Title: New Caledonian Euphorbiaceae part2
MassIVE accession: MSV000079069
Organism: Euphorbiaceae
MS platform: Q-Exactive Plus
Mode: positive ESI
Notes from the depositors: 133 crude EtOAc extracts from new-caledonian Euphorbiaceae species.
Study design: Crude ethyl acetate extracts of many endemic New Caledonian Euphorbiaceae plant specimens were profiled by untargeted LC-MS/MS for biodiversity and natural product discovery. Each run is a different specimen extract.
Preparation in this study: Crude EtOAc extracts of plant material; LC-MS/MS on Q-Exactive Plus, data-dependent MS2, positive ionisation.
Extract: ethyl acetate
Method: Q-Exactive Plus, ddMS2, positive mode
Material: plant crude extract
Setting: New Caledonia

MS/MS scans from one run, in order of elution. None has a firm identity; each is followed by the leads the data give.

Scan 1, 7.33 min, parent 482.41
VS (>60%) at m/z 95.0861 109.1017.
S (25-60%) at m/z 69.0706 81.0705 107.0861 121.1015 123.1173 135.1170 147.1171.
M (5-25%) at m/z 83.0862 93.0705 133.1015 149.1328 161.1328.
Small ions: 161.1328 C12H17+, 149.1328 C11H17+, 123.1173 C9H15+, 109.1017 C8H13+, 107.0861 C8H11+, 95.0861 C7H11+, 93.0705 C7H9+, 83.0862 C6H11+, 81.0705 C6H9+.

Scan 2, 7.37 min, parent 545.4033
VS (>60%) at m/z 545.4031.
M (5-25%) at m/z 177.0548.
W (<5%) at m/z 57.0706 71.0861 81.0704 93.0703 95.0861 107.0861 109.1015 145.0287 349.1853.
Small ions: 109.1015 C8H13+, 107.0861 C8H11+, 95.0861 C7H11+, 93.0703 C7H9+, 81.0704 C6H9+, 71.0861 C5H11+.

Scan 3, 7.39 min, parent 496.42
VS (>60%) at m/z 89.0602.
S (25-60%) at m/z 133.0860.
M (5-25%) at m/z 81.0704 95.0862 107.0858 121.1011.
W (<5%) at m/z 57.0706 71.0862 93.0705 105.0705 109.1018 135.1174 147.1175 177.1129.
Small ions: 107.0858 C8H11+, 95.0862 C7H11+, 89.0602 C4H9O2+, 81.0704 C6H9+. Often a marker: 89.0602 (polyethylene glycol unit); isomers are possible.

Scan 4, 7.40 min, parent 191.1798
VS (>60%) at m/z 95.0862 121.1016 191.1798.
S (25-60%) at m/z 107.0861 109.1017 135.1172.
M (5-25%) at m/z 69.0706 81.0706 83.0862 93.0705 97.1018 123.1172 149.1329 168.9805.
Small ions: 149.1329 C11H17+, 123.1172 C9H15+, 109.1017 C8H13+, 107.0861 C8H11+, 97.1018 C7H13+, 95.0862 C7H11+, 93.0705 C7H9+, 83.0862 C6H11+.

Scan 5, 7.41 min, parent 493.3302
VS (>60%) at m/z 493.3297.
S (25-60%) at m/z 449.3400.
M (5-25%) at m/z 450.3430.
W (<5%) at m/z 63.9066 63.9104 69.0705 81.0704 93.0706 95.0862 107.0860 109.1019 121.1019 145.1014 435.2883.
Small ions: 95.0862 C7H11+.

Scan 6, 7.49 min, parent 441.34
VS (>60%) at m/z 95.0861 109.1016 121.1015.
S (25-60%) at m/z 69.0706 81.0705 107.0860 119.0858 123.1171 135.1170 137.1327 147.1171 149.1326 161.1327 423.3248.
Small ions: 161.1327 C12H17+, 149.1326 C11H17+, 137.1327 C10H17+, 123.1171 C9H15+, 119.0858 C9H11+, 109.1016 C8H13+, 107.0860 C8H11+, 95.0861 C7H11+, 81.0705 C6H9+, 69.0706 C5H9+.

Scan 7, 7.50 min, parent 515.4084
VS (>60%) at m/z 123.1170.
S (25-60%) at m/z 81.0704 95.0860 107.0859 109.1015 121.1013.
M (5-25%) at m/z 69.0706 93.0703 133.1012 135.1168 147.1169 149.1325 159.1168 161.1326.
Small ions: 161.1326 C12H17+, 159.1168 C12H15+, 149.1325 C11H17+, 123.1170 C9H15+, 109.1015 C8H13+, 107.0859 C8H11+, 95.0860 C7H11+, 93.0703 C7H9+, 81.0704 C6H9+, 69.0706 C5H9+.

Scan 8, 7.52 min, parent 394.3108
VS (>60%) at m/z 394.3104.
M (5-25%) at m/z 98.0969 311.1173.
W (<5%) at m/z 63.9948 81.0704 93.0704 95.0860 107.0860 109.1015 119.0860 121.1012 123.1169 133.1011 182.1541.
Small ions: 123.1169 C9H15+, 119.0860 C9H11+, 109.1015 C8H13+, 107.0860 C8H11+, 98.0969 C6H12N+, 95.0860 C7H11+, 93.0704 C7H9+, 81.0704 C6H9+.

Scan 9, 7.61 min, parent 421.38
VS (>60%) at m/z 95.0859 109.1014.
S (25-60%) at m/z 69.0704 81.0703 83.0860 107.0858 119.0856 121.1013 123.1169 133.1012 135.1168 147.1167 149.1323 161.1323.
Small ions: 161.1323 C12H17+, 149.1323 C11H17+, 123.1169 C9H15+, 119.0856 C9H11+, 109.1014 C8H13+, 107.0858 C8H11+, 95.0859 C7H11+, 83.0860 C6H11+, 81.0703 C6H9+, 69.0704 C5H9+.

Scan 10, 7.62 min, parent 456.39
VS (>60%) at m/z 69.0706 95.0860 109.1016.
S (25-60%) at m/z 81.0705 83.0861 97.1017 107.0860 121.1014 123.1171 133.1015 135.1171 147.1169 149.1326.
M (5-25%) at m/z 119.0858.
Tentative composition C31H51O2+. What was isolated is the M+1 isotope of that ion.

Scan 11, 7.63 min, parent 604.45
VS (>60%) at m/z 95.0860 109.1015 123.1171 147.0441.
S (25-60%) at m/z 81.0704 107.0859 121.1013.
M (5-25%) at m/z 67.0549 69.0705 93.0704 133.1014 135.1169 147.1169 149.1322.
Small ions: 149.1322 C11H17+, 123.1171 C9H15+, 109.1015 C8H13+, 107.0859 C8H11+, 95.0860 C7H11+, 93.0704 C7H9+, 81.0704 C6H9+, 69.0705 C5H9+, 67.0549 C5H7+.

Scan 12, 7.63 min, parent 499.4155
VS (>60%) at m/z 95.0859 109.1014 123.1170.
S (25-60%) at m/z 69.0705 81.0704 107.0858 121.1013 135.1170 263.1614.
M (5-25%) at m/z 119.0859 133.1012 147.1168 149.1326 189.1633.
Small ions: 149.1326 C11H17+, 123.1170 C9H15+, 119.0859 C9H11+, 109.1014 C8H13+, 107.0858 C8H11+, 95.0859 C7H11+, 81.0704 C6H9+, 69.0705 C5H9+.

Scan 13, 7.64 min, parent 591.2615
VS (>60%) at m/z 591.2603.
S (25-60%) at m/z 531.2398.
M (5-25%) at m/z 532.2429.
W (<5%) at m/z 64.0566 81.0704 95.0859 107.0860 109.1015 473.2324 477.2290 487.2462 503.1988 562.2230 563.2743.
Small ions: 109.1015 C8H13+, 95.0859 C7H11+, 81.0704 C6H9+.

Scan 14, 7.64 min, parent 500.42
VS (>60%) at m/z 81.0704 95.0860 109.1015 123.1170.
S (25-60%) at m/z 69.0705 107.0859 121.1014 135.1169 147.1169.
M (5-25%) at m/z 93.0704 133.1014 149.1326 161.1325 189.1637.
Tentative composition C33H55O3+. What was isolated is the M+1 isotope of that ion.

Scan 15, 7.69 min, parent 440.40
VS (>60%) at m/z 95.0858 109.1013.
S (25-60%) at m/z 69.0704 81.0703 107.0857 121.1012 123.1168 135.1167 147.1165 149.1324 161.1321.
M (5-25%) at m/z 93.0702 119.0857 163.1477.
Small ions: 149.1324 C11H17+, 123.1168 C9H15+, 119.0857 C9H11+, 109.1013 C8H13+, 107.0857 C8H11+, 95.0858 C7H11+, 93.0702 C7H9+, 81.0703 C6H9+, 69.0704 C5H9+.
